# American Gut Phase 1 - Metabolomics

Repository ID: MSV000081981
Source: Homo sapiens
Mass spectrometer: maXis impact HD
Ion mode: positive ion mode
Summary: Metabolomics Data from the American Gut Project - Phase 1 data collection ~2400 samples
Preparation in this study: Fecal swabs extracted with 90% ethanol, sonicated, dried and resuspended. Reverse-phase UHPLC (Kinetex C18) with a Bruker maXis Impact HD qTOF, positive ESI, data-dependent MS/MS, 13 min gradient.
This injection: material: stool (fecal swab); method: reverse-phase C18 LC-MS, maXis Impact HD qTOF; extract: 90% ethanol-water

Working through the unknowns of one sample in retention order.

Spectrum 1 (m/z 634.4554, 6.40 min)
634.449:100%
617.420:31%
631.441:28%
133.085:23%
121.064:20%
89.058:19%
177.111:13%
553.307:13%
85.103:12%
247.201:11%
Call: The ion is C33H64NO10+. This scan alone may not settle the call.

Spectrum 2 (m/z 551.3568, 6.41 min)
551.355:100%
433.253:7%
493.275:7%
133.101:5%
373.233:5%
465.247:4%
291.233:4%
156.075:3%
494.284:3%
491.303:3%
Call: Ion formula probably C31H51O8+. This scan alone may not settle the call.

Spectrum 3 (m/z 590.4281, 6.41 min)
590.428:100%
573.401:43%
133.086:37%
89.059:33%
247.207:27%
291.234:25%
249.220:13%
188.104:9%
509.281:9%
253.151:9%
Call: Ion formula probably C31H60NO9+.

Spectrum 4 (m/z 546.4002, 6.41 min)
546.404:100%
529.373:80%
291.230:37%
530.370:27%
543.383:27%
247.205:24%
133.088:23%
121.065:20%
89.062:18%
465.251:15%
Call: Mass differences fit NH3 to 529.373. Tentative formulas, best first: C29H56NO8+ (score 0.73, explains 53%). The first would be C29H52O8 as [M+NH4]+. If C29H56NO8+: fragments: 530.370 C28H52NO8+, 529.373 C29H53O8+, 291.230 C19H31O2+, 247.205 C17H27O+, 121.065 C8H9O+.

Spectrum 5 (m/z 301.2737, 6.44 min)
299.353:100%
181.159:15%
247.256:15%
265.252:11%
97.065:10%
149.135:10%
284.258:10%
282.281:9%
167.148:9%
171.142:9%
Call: C18H37O3+; most likely C18H36O3 as [M+H]+. No structure assigned. Much of the strong signal is not assigned to this ion.

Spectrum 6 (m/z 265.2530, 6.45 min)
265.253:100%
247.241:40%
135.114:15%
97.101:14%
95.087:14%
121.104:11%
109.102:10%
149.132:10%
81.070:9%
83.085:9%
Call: The ion is C18H33O+.
Fragment ions: 81.070 C6H9+ | 83.085 C6H11+ | 97.101 C7H13+ | 109.102 C8H13+ | 149.132 C11H17+ | 247.241 C18H31+ (loss of H2O) | 265.253 precursor

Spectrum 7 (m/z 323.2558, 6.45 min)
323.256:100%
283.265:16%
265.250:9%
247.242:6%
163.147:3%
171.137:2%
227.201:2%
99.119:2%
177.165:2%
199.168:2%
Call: Ion formula probably C18H36NaO3+.

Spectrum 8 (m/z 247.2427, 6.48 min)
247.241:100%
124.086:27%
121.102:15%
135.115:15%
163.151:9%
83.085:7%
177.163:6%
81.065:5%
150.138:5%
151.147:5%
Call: The ion is C18H31+. This scan alone may not settle the call.

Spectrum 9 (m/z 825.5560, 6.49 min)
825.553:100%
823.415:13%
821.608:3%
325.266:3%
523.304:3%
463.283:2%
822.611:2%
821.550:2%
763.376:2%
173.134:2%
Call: Ion formula probably C40H82NaO15+. This ion alone may not settle the call.

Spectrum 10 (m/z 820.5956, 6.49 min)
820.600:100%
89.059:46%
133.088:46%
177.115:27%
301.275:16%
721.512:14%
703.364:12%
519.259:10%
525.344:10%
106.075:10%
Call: Ion formula probably C40H86NO15+. This scan alone may not settle the call.
Fragment ions: 89.059 C4H9O2+ | 177.115 C11H15NO+• | 301.275 C18H37O3+ | 721.512 C38H73O12+ (loss of C2H13NO3) | 820.600 precursor

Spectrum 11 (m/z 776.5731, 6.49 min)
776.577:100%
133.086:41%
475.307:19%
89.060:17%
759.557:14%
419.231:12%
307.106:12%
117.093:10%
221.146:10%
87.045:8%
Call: Ion formula probably C38H82NO14+. This scan alone may not settle the call.

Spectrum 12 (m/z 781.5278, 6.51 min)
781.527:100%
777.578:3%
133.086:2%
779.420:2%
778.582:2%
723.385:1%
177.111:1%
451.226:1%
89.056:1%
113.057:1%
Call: Ion formula probably C38H78NaO14+. This ion alone may not settle the call.

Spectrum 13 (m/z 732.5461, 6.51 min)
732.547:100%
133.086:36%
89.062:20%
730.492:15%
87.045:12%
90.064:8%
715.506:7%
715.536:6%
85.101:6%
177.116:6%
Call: C36H78NO13+; most likely C36H74O13 as [M+NH4]+. No structure assigned.

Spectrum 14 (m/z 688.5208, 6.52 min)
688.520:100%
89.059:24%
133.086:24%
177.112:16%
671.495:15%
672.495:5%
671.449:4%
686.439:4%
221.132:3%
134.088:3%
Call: C34H74NO12+; most likely C34H70O12 as [M+NH4]+. No structure assigned.
Ranked candidates for C34H70O12 [M+NH4]+: 0.48 CCCCCCCCCCCCOCCOCCOCCOCCOCCOCCOCCOCCOCCOCCOCCO | 0.52 other
Fragment ions: 89.059 C4H9O2+ | 133.086 C6H13O3+ | 177.112 C8H17O4+ | 221.132 C17H17+ | 671.495 C34H71O12+ (loss of NH3) | 688.520 precursor

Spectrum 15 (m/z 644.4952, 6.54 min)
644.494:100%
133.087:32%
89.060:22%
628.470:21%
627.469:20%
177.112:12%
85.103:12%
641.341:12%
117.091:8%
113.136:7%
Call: The ion is C32H70NO11+. This scan alone may not settle the call.

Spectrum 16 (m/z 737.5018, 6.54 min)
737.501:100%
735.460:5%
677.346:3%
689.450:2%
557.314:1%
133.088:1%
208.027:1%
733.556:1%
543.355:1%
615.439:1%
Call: Ion formula probably C36H74NaO13+. This ion alone may not settle the call.

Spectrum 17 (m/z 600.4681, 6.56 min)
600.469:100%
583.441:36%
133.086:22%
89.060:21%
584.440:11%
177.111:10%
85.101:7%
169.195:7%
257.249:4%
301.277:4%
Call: [M+NH4]+ of C30H62O10; probably Polidocanol, CCCCCCCCCCCCOCCOCCOCCOCCOCCOCCOCCOCCOCCO or a near isomer. Class: Organooxygen compounds.
Ranked candidates for C30H62O10 [M+NH4]+: 0.74 Polidocanol, CCCCCCCCCCCCOCCOCCOCCOCCOCCOCCOCCOCCOCCO | 0.26 other
Fragment ions: 85.101 C6H13+ | 89.060 C4H9O2+ | 133.086 C6H13O3+ | 169.195 C12H25+ | 301.277 C21H35N+• | 583.441 C30H63O10+ (loss of NH3) | 600.469 precursor

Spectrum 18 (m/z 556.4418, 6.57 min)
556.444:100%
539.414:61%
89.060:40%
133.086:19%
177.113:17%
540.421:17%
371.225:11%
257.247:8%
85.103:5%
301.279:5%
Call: [M+NH4]+ of C28H58O9; a weak lead is Octaethylene glycol monododecyl ether, CCCCCCCCCCCCOCCOCCOCCOCCOCCOCCOCCOCCO or something close to it.
Ranked candidates for C28H58O9 [M+NH4]+: 0.61 Octaethylene glycol monododecyl ether, CCCCCCCCCCCCOCCOCCOCCOCCOCCOCCOCCOCCO | 0.39 other
Fragment ions: 89.060 C4H9O2+ | 133.086 C6H13O3+ | 257.247 C16H33O2+ | 371.225 C16H35O9+ | 539.414 C28H59O9+ (loss of NH3) | 556.444 precursor

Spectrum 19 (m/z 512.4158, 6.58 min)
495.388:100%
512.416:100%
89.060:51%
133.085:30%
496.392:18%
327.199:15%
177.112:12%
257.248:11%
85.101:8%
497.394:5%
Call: [M+NH4]+ of C26H54O8; a weak lead is Dodecylheptaglycol, CCCCCCCCCCCCOCCOCCOCCOCCOCCOCCOCCO or something close to it.
Ranked candidates for C26H54O8 [M+NH4]+: 0.67 Dodecylheptaglycol, CCCCCCCCCCCCOCCOCCOCCOCCOCCOCCOCCO | 0.33 other
Fragment ions: 85.101 C6H13+ | 89.060 C4H9O2+ | 133.085 C6H13O3+ | 177.112 C8H17O4+ | 257.248 C16H33O2+ | 327.199 C14H31O8+ | 495.388 C26H55O8+ (loss of NH3) | 512.416 precursor

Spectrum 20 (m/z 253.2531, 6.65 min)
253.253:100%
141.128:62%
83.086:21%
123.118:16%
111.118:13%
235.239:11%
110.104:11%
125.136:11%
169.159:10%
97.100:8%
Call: Ion formula probably C17H33O+. This scan alone may not settle the call.

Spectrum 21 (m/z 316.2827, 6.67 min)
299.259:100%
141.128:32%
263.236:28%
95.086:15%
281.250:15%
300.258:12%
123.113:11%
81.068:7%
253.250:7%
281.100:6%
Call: Tentative formulas, best first: C18H38NO3+ (score 0.63, explains 42%). If C18H38NO3+: assigned ions: 299.259 C18H35O3+, 263.236 C18H31O+, 141.128 C9H17O+, 95.086 C7H11+.

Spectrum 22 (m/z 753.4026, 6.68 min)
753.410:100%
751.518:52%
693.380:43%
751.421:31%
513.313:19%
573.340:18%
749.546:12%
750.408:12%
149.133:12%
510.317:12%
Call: Mass differences fit C2H4O2 to 693.380, C6H12O6 to 573.340. Small ions: 149.133 C11H17+.

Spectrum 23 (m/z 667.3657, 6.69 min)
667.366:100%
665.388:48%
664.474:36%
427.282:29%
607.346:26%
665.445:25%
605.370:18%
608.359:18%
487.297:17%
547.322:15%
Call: Mass differences fit C2H4O2 to 607.346.

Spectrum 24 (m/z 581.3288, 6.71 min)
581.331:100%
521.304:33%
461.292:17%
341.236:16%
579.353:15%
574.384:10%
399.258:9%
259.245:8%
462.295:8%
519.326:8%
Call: Ion formula probably C31H49O10+. This scan alone may not settle the call.

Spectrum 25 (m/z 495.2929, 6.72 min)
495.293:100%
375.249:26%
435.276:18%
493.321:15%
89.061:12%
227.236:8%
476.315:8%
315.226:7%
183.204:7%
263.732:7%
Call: Ion formula probably C25H44NaO8+.

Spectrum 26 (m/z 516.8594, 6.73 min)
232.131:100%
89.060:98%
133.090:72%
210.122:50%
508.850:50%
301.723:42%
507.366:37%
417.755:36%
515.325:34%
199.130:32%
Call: Small ions: 89.060 C4H9O2+. Often a marker: 89.060 (polyethylene glycol unit); isomers are possible.

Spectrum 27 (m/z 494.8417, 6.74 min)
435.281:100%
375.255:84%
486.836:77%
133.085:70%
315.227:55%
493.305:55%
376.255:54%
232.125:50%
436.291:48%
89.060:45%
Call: Small ions: 89.060 C4H9O2+. Often a marker: 89.060 (polyethylene glycol unit); isomers are possible.

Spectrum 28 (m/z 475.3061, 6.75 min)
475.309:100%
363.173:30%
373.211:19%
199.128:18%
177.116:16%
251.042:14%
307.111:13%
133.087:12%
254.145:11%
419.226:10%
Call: Unknown.

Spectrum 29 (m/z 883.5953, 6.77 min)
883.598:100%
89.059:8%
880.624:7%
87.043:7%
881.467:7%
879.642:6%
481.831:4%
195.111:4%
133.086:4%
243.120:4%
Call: Ion formula probably C43H88NaO16+. This ion alone may not settle the call.

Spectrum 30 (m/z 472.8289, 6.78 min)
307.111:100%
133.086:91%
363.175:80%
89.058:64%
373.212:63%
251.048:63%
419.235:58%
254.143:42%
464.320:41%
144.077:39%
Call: No confident match or formula.

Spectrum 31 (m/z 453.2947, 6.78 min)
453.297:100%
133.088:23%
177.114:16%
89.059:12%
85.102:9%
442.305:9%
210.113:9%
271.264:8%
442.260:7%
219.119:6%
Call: Tentative formulas, best first: C24H41N2O6+ (score 0.55, explains 64%). The first would be C24H40N2O6 as [M+H]+. If C24H41N2O6+: assigned ions: 271.264 C17H35O2+, 210.113 C11H16NO3+, 85.102 C6H13+.

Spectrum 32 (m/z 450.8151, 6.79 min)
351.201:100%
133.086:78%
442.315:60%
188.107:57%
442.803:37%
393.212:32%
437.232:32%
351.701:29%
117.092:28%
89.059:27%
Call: Small ions: 133.086 C6H13O3+, 89.059 C4H9O2+. Often a marker: 133.086 (polyethylene glycol unit), 89.059 (polyethylene glycol unit); isomers are possible.

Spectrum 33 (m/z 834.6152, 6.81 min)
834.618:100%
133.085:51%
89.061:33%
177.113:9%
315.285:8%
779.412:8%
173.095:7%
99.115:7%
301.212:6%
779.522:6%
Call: C41H88NO15+; most likely C41H84O15 as [M+NH4]+. No structure assigned.

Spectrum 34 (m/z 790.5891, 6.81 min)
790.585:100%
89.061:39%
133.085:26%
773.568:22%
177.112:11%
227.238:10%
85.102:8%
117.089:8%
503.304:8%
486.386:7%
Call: Ion formula probably C39H84NO14+.
